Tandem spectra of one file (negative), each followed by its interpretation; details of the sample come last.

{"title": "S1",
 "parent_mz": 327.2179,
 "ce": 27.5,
 "peakList": [[327.218,100,"precursor"],[309.206,5,"C18H29O4- loss of H2O"],[291.198,4,"C18H27O3- loss of 2 H2O"],[211.134,4,"C12H19O3-"],[201.114,4,"C10H17O4-"],[199.134,9,"C11H19O3-"],[198.122,3],[197.118,49,"C11H17O3-"],[181.124,2,"C11H17O2-"],[171.103,14,"C9H15O3-"],[169.124,6,"C10H17O2-"],[137.097,4,"C9H13O-"],[111.082,10,"C7H11O-"],[97.066,2,"C6H9O-"],[59.014,4,"C2H3O2-"],[58.006,2]]}
ID: Ion C18H31O5-, likely [M-H]- of C18H32O5; structure open. Class: Fatty Acyls.

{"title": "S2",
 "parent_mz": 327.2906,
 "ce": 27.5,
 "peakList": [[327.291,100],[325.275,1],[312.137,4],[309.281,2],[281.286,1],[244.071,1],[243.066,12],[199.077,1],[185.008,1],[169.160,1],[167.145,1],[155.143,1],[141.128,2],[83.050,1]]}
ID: Ion formula C20H39O3-; adduct and structure open.

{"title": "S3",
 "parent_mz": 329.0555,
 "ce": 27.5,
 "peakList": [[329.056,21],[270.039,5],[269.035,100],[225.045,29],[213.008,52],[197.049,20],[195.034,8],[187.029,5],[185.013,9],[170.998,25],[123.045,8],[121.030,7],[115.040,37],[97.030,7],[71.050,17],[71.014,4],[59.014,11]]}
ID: Losses from the precursor: C2H4O2 to 269.035. Low-mass fragments fit 123.045 C7H7O2-, 115.040 C5H7O3-, 97.030 C5H5O2-, 71.050 C4H7O-, 59.014 C2H3O2-. Candidate ion formulas, none certain: C11H13N4O6S-, score 0.41.

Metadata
Species named by the depositors: Clematis chinensis
Acquired on: Q Exactive
Data set: Reference metabolome of Clematis chinensis, several tissues, redundant spectra removed
